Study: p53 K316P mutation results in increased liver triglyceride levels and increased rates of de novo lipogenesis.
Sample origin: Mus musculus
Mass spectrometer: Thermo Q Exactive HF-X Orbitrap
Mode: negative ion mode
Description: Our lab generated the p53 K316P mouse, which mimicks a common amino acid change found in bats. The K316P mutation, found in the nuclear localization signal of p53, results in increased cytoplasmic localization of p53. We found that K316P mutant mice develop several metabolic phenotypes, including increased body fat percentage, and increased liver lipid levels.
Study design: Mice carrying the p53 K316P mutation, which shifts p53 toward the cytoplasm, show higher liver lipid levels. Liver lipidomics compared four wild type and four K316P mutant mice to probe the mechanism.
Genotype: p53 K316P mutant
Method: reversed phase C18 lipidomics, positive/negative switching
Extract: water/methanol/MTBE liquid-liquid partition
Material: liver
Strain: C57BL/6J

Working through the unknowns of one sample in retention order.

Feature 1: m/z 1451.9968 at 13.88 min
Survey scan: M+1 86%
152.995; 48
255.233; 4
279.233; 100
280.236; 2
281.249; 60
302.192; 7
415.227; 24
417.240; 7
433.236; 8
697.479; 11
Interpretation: Tentative composition C81H145O17P2-.
Assigned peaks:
- 433.236 = C21H38O7P-
- 415.227 = C21H36O6P-
- 281.249 = C18H33O2-
- 279.233 = C18H31O2-

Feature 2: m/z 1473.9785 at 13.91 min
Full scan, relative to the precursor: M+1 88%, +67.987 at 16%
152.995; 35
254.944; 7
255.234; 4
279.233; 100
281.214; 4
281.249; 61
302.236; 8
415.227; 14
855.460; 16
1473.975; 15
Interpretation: Tentative composition C83H143O17P2-.
Assigned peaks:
- 1473.975 = precursor
- 415.227 = C21H36O6P-
- 281.249 = C18H33O2-
- 281.214 = C17H29O3-
- 279.233 = C18H31O2-
- 255.234 = C16H31O2-

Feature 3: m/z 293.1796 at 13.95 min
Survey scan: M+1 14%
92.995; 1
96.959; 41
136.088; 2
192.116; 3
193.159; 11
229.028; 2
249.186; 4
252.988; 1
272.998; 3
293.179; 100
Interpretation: Likely formula C14H30O4S ([M-H]-, ion C14H29O4S-).

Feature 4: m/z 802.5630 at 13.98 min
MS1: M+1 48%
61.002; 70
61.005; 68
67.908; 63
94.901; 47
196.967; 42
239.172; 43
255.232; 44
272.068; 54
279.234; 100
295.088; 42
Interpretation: Composition C43H81NO10P-; not identified further. This scan alone may not settle the call. Some main peaks are unassigned, so the spectrum may be mixed.

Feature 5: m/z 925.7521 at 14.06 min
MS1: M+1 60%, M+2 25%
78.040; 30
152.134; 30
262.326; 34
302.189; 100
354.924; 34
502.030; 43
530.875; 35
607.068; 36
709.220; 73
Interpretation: Tentative composition C58H101O8-. Some main peaks are unassigned, so the spectrum may be mixed.

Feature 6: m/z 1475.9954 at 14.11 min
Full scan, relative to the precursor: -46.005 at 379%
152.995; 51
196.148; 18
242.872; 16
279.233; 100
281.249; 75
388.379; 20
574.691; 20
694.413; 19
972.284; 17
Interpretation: Tentative composition C83H145O17P2-.

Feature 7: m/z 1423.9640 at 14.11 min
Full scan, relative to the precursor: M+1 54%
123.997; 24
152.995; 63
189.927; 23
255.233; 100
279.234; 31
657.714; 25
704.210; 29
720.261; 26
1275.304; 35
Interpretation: Tentative composition C79H141O17P2-.

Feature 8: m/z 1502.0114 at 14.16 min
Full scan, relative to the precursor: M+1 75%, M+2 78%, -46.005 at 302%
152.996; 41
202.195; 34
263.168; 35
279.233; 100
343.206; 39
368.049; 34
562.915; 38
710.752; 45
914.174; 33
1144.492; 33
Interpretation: Tentative composition C83H148NaO17P2-. Another ion of the same compound would help confirm this.
Assigned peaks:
- 279.233 = C16H32NaO2-

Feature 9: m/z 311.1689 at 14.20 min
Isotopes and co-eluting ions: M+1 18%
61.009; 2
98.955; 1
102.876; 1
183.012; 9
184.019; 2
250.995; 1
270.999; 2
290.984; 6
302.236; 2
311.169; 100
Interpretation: Composition C17H27O3S-; not identified further.

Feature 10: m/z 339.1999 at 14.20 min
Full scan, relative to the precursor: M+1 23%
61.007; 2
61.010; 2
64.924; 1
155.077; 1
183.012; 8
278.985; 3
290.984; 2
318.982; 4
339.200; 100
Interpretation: Likely formula C19H32O3S ([M-H]-, ion C19H31O3S-).

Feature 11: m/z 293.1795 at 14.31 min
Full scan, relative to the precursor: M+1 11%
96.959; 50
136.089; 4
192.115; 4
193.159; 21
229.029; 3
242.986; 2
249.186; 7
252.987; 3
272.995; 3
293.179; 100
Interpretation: Likely formula C14H30O4S ([M-H]-, ion C14H29O4S-).

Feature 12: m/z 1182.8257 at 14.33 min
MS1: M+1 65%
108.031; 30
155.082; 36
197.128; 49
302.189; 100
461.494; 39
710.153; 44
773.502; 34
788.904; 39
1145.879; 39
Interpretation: Tentative composition C62H108N11O11-. Another ion of the same compound would help confirm this.
Assigned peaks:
- 302.189 = C17H24N3O2-
- 155.082 = C5H9N5O-•

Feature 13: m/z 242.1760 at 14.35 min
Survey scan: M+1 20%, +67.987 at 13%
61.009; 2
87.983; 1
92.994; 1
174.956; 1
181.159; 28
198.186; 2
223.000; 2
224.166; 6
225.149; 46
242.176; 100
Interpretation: Likely formula C13H25NO3 ([M-H]-, ion C13H24NO3-).

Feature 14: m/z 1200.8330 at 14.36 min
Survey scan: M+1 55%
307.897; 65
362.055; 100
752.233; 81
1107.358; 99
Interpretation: [M-H]- of C62H111N11O12; a weak lead is CC=CCC(C)C(O)C1C(=O)NC(CC)C(=O)N(C)CC(=O)N(C)C(C(C)CC)C(=O)NC(C(C)C)C(=O)N(C)C(CC(C)C)C(=O)NC(C)C(=O)NC(C)C(=O)N(C)C(CC(C)C)C(=O)N(C)C(CC(C)C)C(=O)N(C)C(C(C)C)C(=O)N1C or something close to it. Some main peaks are unassigned, so the spectrum may be mixed.

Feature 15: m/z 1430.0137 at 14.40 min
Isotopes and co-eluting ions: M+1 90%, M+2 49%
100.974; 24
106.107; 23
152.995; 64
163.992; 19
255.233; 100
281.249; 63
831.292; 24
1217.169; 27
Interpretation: Tentative composition C79H147O17P2-. This scan alone may not settle the call.

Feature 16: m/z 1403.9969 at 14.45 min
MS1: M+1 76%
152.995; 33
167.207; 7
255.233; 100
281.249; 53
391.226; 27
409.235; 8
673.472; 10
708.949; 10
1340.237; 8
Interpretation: Tentative composition C77H145O17P2-. This scan alone may not settle the call.

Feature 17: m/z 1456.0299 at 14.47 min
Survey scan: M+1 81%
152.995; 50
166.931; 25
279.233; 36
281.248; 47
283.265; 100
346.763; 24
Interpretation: Probably CL 72:4, C81H150O17P2, as [M-H]-.
Assigned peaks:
- 283.265 = C18H35O2-
- 279.233 = C18H31O2-
- 166.931 = C2HO5P2-

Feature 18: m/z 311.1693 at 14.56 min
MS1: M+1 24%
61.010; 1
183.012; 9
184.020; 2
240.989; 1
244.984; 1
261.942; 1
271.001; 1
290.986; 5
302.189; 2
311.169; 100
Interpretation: Likely formula C17H28O3S ([M-H]-, ion C17H27O3S-).

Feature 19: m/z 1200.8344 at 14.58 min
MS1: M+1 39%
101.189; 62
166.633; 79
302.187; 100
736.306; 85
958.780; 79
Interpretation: [M-H]- of C62H111N11O12; a weak lead is CC=CCC(C)C(O)C1C(=O)NC(CC)C(=O)N(C)CC(=O)N(C)C(C(C)CC)C(=O)NC(C(C)C)C(=O)N(C)C(CC(C)C)C(=O)NC(C)C(=O)NC(C)C(=O)N(C)C(CC(C)C)C(=O)N(C)C(CC(C)C)C(=O)N(C)C(C(C)C)C(=O)N1C or something close to it. Likely class: Peptidomimetics.
Assigned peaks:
- 736.306 = C29H42N11O12-
- 302.187 = C13H20N9-

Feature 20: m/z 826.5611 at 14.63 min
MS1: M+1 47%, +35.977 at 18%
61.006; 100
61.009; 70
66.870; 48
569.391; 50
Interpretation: Tentative composition C45H81NO10P-. Some main peaks are unassigned, so the spectrum may be mixed.

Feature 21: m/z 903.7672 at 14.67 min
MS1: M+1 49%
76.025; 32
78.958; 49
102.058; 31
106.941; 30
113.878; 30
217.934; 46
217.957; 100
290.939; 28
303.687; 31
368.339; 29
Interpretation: Tentative composition C56H103O8-. Some main peaks are unassigned, so the spectrum may be mixed.

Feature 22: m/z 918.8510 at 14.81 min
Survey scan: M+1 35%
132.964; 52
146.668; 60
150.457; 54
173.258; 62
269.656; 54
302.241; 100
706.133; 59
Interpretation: Tentative composition C58H112NO6-. This scan alone may not settle the call. Some main peaks are unassigned, so the spectrum may be mixed.

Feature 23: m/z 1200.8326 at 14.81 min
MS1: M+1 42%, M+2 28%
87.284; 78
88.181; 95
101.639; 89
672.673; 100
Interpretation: Composition C62H110N11O12-; not identified further. This scan alone may not settle the call. Some main peaks are unassigned, so the spectrum may be mixed.

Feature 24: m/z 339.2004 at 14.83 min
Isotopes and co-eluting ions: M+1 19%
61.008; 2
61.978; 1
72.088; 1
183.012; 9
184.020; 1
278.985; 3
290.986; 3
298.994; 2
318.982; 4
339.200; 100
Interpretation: Likely formula C19H32O3S ([M-H]-, ion C19H31O3S-).

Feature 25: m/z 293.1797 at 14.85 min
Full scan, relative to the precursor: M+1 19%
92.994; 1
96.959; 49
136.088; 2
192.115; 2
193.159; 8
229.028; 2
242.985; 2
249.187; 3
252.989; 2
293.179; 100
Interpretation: Likely formula C14H30O4S ([M-H]-, ion C14H29O4S-).

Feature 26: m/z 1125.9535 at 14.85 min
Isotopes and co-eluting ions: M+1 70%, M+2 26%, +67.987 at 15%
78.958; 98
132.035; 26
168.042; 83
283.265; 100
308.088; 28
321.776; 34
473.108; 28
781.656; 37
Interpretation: Tentative composition C66H130N2O9P-. This scan alone may not settle the call.

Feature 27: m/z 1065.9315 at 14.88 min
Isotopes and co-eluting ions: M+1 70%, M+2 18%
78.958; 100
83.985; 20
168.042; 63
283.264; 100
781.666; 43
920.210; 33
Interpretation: Tentative composition C64H126N2O7P-. Another ion of the same compound would help confirm this.

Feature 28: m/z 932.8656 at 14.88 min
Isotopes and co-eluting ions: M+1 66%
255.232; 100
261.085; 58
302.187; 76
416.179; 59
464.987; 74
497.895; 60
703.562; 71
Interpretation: Tentative composition C59H114NO6-. Some main peaks are unassigned, so the spectrum may be mixed.

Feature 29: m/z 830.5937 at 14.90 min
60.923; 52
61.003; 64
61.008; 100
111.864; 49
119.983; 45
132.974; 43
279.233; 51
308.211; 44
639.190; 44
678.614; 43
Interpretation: Tentative composition C45H85NO10P-. Some main peaks are unassigned, so the spectrum may be mixed.

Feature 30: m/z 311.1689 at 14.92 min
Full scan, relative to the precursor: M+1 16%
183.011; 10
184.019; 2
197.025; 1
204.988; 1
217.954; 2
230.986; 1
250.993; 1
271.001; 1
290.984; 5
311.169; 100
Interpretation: Composition C17H27O3S-; not identified further. This scan alone may not settle the call.
